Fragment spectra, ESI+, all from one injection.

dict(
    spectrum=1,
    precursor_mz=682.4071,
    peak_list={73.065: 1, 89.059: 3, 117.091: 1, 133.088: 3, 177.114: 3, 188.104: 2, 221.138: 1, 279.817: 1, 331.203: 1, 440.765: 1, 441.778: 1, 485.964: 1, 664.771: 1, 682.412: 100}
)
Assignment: No confident formula. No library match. Observed at 12.9 min.

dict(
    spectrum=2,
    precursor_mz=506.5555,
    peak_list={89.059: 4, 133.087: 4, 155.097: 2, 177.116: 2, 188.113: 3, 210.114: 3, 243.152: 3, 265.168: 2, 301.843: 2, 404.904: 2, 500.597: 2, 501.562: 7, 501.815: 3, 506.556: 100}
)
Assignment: No confident formula. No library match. Observed at 12.9 min.

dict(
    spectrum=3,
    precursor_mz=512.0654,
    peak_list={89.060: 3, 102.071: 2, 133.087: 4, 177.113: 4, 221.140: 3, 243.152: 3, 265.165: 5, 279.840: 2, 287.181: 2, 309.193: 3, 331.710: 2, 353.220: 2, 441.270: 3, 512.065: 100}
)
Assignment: No confident formula. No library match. Observed at 12.9 min.

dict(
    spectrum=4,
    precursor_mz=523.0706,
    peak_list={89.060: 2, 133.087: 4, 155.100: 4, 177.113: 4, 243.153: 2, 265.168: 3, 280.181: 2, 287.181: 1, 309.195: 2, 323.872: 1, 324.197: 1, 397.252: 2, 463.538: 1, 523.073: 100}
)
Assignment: No confident formula. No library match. Observed at 12.9 min.

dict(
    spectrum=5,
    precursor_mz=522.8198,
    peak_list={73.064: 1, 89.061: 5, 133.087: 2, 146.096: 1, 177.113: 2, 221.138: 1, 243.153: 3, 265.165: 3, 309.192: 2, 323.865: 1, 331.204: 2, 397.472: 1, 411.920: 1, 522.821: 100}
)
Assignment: No confident formula. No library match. Observed at 12.9 min.

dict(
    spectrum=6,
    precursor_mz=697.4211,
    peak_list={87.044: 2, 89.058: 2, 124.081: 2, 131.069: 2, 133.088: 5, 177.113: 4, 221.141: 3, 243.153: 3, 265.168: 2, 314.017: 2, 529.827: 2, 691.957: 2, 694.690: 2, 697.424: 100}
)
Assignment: No confident formula. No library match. Observed at 13.0 min.

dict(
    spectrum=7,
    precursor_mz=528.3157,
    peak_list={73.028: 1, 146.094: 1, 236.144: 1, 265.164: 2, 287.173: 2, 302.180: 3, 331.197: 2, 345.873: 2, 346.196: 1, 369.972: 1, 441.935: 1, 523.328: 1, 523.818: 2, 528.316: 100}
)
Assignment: No confident formula. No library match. Observed at 13.0 min.

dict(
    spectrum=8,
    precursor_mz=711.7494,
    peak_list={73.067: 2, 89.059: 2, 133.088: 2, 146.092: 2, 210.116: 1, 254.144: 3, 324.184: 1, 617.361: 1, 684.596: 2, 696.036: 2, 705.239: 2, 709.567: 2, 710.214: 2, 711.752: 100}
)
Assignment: No confident formula. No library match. Observed at 13.0 min.

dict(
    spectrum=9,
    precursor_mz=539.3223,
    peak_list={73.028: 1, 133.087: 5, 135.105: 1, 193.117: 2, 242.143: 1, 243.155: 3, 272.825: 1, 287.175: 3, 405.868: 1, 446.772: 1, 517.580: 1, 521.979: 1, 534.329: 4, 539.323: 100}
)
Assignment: No confident formula. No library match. Observed at 13.0 min.

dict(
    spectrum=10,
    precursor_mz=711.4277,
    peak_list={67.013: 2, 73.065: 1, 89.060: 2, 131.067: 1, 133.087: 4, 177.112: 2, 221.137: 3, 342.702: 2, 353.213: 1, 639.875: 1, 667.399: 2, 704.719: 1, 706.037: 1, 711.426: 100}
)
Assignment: No confident formula. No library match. Observed at 13.0 min.

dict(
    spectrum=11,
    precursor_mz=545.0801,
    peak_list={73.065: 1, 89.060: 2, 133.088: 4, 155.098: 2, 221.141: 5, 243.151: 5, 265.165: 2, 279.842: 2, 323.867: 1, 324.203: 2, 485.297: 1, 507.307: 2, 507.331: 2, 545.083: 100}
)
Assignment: No confident formula. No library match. Observed at 13.0 min.

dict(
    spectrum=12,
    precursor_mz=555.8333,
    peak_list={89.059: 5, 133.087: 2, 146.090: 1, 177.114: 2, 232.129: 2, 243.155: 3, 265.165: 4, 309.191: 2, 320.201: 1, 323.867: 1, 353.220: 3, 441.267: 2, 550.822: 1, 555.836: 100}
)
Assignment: No confident formula. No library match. Observed at 13.1 min.

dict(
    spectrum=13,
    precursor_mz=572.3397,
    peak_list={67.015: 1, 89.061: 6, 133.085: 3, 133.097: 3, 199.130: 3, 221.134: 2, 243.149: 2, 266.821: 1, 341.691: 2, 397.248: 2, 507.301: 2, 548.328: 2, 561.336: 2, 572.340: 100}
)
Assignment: No confident formula. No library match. Observed at 13.2 min.

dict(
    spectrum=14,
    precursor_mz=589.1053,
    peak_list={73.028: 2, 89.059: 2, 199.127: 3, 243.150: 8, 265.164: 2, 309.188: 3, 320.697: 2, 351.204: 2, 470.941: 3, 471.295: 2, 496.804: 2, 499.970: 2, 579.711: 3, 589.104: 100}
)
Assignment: No confident formula. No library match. Observed at 13.2 min.

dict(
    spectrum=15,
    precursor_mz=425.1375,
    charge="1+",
    peak_list={121.061: 6, 124.990: 1, 133.085: 4, 196.937: 3, 241.131: 12, 282.969: 10, 296.062: (8, "C19H13KO+•"), 305.073: (23, "C21H14K+"), 305.149: 1, 362.997: 2, 376.676: 1, 388.160: 1, 393.164: 1, 425.140: (100, "precursor")}
)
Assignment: C22H26KO6+; most likely C22H26O6 as [M+K]+. No structure assigned. Another ion of the same compound would help confirm this. Observed at 13.3 min.

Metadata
Source: Mus musculus
Instrument: 6545 Q-TOF LC/MS
Run details: health: ARDS model; extract: chloroform-methanol-water (1:3:1); latitude and longitude as deposited: 40.00 N, 83.02 W; material: bronchoalveolar lavage fluid; treatment: LPS ARDS plus IL4 engineered EVs
Data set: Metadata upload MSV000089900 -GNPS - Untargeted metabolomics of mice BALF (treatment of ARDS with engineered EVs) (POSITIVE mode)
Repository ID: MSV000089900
